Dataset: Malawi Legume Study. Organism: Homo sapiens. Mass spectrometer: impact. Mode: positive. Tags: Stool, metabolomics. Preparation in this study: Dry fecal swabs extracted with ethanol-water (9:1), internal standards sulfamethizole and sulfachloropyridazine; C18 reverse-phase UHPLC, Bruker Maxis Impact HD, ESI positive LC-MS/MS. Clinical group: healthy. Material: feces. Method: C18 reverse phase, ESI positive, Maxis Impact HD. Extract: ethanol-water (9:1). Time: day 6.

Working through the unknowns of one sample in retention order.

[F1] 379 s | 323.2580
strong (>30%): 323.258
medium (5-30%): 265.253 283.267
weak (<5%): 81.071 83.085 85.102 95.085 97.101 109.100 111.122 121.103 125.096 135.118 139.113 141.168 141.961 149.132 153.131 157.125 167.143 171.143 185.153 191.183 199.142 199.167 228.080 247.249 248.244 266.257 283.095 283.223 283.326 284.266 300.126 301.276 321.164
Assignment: Ion formula probably C18H36NaO3+.

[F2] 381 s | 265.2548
strong (>30%): 247.244 [C18H31+] 265.254 [C18H33O+ precursor]
medium (5-30%): 81.070 [C6H9+] 83.085 [C6H11+] 95.086 [C7H11+] 97.101 [C7H13+] 109.101 [C8H13+] 111.118 [C8H15+] 121.102 [C9H13+] 123.117 [C9H15+] 135.117 [C10H15+] 149.134 [C11H17+] 248.248
weak (<5%): 79.054 [C6H7+] 85.100 [C6H13+] 93.070 [C7H9+] 96.090 97.066 [C6H9O+] 99.079 107.085 [C8H11+] 111.082 [C7H11O+] 112.121 122.101 125.096 [C8H13O+] 125.133 [C9H17+] 136.121 137.132 [C10H17+] 139.112 151.151 153.127 163.150 [C12H19+] 165.167 177.167 181.163 191.181 [C14H23+] 209.194
Assignment: Composition C18H33O+; not identified further. Class: Fatty Acyls.

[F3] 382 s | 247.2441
strong (>30%): 247.243 [C18H31+ precursor]
medium (5-30%): 79.055 [C6H7+] 81.070 [C6H9+] 82.075 95.085 [C7H11+] 107.086 [C8H11+] 121.103 [C9H13+] 123.117 [C9H15+] 125.056 135.119 137.137 148.089 149.135 151.155 163.148 [C12H19+] 177.162 [C13H21+] 178.170 191.141
weak (<5%): 83.088 85.100 [C6H13+] 93.071 [C7H9+] 94.073 96.085 97.103 [C7H13+] 107.070 109.103 [C8H13+] 124.076 149.078 165.165 [C12H21+] 173.108 177.136 191.186 205.195 [C15H25+] 206.151 220.218 245.117
Assignment: Ion formula probably C18H31+. A better scan would help confirm this.

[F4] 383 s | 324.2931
strong (>30%): 265.254 [C18H33O+] 283.266 [C18H35O2+] 324.290 [C20H38NO2+ precursor]
medium (5-30%): 81.071 [C6H9+] 83.085 [C6H11+] 85.098 93.069 [C7H9+] 95.086 [C7H11+] 101.059 [C5H9O2+] 109.102 [C8H13+] 121.100 [C9H13+] 123.121 129.090 [C7H13O2+] 135.118 [C10H15+] 137.130 139.112 [C9H15O+] 149.136 151.145 153.133 163.149 [C12H19+] 167.144 [C11H19O+] 171.140 181.159 [C12H21O+] 199.164 241.223 241.260 247.244 [C18H31+] 248.247 284.275 307.265 [C20H35O2+]
weak (<5%): 115.075 [C6H11O2+] 121.152 123.106 185.160 213.183 [C13H25O2+] 305.126
Assignment: Ion formula probably C20H38NO2+. A better scan would help confirm this.

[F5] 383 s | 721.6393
strong (>30%): 283.266 [C18H35O2+] 367.339 [C27H43+] 385.351 [C27H45O+] 719.488
medium (5-30%): 81.035 [C5H5O+] 81.067 137.135 149.130 177.159 184.083 191.180 [C14H23+] 201.168 203.180 [C15H23+] 227.180 [C17H23+] 241.203 242.204 244.157 247.242 [C18H31+] 265.253 [C18H33O+] 283.298 [C19H39O+] 284.265 287.272 [C21H35+] 297.264 311.316 339.222 345.233 357.234 367.285 [C22H39O4+] 368.338 386.345 403.364 404.367 416.783 425.327 [C25H45O5+] 449.336 719.412
Assignment: Ion formula probably C45H85O6+. A better scan would help confirm this.

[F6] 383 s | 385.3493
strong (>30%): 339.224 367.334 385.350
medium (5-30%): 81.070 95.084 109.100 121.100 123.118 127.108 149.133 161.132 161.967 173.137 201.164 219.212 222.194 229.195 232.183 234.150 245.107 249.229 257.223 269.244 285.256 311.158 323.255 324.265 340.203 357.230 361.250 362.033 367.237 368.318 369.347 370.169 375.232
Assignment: Ion formula probably C27H45O+. A better scan would help confirm this.

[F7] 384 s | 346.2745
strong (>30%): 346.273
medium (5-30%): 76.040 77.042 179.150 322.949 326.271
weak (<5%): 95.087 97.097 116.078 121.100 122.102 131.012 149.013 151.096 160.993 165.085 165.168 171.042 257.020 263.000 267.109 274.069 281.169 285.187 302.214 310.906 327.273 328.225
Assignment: Ion formula probably C22H36NO2+. A better scan would help confirm this.

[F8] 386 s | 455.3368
strong (>30%): 455.338 [C24H48NaO6+ precursor]
medium (5-30%): 115.037 [C3H8NaO3+] 313.273 [C19H37O3+]
weak (<5%): 82.946 123.115 124.013 125.059 140.019 149.028 167.024 198.068 199.127 212.068 216.066 237.226 257.138 [C11H22NaO5+] 276.155 276.255 282.186 308.855 312.285 313.231 314.255 314.288 315.236 317.212 334.164 339.221 340.114 340.233 393.232 422.258 428.266 436.292 452.309 453.313
Assignment: Ion formula probably C24H48NaO6+. A better scan would help confirm this.

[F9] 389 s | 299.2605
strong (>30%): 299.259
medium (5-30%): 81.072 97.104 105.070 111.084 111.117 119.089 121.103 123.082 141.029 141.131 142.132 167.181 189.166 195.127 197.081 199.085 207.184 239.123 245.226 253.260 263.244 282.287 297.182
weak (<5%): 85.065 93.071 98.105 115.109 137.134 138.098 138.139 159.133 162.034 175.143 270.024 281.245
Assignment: Ion formula probably C18H35O3+. A better scan would help confirm this.

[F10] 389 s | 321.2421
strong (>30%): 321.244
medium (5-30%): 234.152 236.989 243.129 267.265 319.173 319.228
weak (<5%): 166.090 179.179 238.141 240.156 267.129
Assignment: Composition C20H33O3+; not identified further. A better scan would help confirm this.

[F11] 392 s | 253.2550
strong (>30%): 141.126 [C9H17O+] 253.254 [C17H33O+ precursor]
medium (5-30%): 81.069 [C6H9+] 84.056 95.086 [C7H11+] 123.118 [C9H15+] 125.103 125.126 142.134 143.096 146.092 147.121 167.156 170.027 179.182 [C13H23+] 193.197 [C14H25+] 212.118 226.140 235.243 [C17H31+] 237.126 237.232
Assignment: Ion formula probably C17H33O+. A better scan would help confirm this.

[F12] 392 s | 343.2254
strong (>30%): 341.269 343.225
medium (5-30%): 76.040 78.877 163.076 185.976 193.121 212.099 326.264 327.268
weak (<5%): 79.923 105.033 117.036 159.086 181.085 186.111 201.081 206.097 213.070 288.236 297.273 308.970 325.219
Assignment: Ion formula probably C20H32NaO3+. A better scan would help confirm this.

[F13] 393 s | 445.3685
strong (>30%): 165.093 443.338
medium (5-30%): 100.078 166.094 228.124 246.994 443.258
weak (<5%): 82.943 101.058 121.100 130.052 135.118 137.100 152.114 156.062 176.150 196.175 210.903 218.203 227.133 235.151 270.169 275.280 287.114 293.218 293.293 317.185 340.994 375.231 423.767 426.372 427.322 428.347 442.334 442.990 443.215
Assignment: Ion formula probably C29H49O3+. A better scan would help confirm this.

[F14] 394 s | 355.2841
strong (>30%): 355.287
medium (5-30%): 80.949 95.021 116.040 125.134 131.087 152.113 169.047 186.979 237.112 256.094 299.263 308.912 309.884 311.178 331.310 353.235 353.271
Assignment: Composition C21H39O4+; not identified further. A better scan would help confirm this.

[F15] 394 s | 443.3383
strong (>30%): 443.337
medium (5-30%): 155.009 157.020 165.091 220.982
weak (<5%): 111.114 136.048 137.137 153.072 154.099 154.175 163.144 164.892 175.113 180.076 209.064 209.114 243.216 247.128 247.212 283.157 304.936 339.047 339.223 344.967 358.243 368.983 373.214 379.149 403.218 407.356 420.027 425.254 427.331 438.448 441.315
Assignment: Ion formula probably C23H48NaO6+. Another ion of the same compound would help confirm this.

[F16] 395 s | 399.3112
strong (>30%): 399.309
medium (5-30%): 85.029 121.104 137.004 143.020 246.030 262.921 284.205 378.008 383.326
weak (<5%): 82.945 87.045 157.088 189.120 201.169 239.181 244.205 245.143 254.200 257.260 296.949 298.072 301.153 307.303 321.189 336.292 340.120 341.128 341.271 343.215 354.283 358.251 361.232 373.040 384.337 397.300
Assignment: Ion formula probably C21H44NaO5+. Another ion of the same compound would help confirm this.
